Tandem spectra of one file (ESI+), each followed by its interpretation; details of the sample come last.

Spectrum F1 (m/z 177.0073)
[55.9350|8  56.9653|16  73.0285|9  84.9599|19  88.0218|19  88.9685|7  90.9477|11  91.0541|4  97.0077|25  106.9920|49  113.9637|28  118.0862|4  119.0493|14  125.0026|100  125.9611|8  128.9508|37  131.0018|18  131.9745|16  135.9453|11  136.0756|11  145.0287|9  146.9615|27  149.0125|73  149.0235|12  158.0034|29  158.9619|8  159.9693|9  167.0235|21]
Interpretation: Likely iron adduct ion: FeC2H9N4O2+. Estimated probability 0.91. RT 0.4 min.

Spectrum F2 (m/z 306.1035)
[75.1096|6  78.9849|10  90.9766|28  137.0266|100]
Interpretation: Ion C11H21N3O3PS+, likely [M+H]+ of C11H20N3O3PS; structure open. RT 2.0 min.

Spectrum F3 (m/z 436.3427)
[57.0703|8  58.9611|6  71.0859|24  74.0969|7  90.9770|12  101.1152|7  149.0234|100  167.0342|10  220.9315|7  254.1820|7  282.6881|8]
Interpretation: Ion C26H46NO4+, likely [M+NH4]+ of C26H42O4; structure open. Class: Benzene and substituted derivatives. Estimated probability 0.90. RT 2.7 min.
Possible structures for C26H42O4 [M+NH4]+ (probability): 11% Dinonyl phthalate, CCCCCCCCCOC(=O)c1ccccc1C(=O)OCCCCCCCCC; 5% Octyl decyl phthalate, CCCCCCCCCCOC(=O)c1ccccc1C(=O)OCCCCCCCC; 4% 1-O-heptyl 2-O-undecyl benzene-1,2-dicarboxylate, CCCCCCCCCCCOC(=O)c1ccccc1C(=O)OCCCCCCC; 3% bis(2-ethylheptyl) benzene-1,2-dicarboxylate, CCCCCC(CC)COC(=O)c1ccccc1C(=O)OCC(CC)CCCCC; 77% none of these

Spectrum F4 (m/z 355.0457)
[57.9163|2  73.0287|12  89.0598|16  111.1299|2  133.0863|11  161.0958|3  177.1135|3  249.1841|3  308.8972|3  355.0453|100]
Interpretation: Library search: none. No confident formula. Small ions: 133.0863 C6H13O3+, 89.0598 C4H9O2+, 73.0287 C3H5O2+. Possible markers: 133.0863 (polyethylene glycol unit), 89.0598 (polyethylene glycol unit). RT 3.1 min.

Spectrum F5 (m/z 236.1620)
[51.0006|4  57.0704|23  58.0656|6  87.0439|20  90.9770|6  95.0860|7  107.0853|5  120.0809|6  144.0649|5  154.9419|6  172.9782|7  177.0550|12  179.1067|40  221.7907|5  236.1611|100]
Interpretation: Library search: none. No confident formula. Small ions: 95.0860 C7H11+, 87.0439 C4H7O2+, 57.0704 C4H9+. RT 3.7 min.

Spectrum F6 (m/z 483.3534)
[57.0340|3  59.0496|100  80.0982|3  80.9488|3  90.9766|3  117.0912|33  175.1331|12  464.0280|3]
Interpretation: Assigned ions: 175.1331 C9H19O3+, 117.0912 C6H13O2+, 59.0496 C3H7O+. [M+H]+ of C24H50O9; probably PPG (8), CC(O)COC(C)COC(C)COC(C)COC(C)COC(C)COC(C)COC(C)CO or a near isomer. Class: Organooxygen compounds. Estimated probability 0.75. RT 4.0 min.
Possible structures for C24H50O9 [M+H]+ (probability): 41% PPG (8), CC(O)COC(C)COC(C)COC(C)COC(C)COC(C)COC(C)COC(C)CO; 6% CC(O)COC(C)COC(C)COC(C)COCC(C)OCC(C)OCC(C)OCC(C)O; 53% none of these

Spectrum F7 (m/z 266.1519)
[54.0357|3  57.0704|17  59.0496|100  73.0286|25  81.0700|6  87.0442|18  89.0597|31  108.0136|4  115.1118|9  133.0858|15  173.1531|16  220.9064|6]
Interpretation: Ion C13H25KNO2+, likely [M+K]+ of C13H25NO2; structure open. This ion alone may not settle the call. Estimated probability 0.71. RT 4.1 min.

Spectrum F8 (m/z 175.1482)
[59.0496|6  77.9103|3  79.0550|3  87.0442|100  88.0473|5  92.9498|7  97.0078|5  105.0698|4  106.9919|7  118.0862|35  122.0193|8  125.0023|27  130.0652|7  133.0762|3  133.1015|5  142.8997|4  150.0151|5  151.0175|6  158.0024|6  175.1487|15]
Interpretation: Ion formula probably C13H19+. Possibly formed in the source. Some main peaks are unassigned, so the spectrum may be mixed. RT 4.1 min.

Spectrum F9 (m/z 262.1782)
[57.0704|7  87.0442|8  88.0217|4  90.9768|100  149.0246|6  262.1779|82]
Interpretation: Reads as inorganic or metal-containing ion. This scan alone may not settle the call. Estimated probability 0.78. RT 4.3 min.

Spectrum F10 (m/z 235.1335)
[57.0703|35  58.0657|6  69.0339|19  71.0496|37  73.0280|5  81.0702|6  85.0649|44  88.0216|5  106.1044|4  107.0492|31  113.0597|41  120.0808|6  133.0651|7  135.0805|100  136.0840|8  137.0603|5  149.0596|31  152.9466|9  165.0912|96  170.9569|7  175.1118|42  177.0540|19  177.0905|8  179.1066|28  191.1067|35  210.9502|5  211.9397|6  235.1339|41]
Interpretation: Peaks explained: 175.1118 C12H15O+, 165.0912 C10H13O2+, 135.0805 C9H11O+, 113.0597 C6H9O2+, 85.0649 C5H9O+, 71.0496 C4H7O+. Ion C14H19O3+, likely [M+H]+ of C14H18O3; structure open. Estimated probability 0.76. RT 4.4 min.

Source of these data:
Mass spectrometer: Q Exactive
This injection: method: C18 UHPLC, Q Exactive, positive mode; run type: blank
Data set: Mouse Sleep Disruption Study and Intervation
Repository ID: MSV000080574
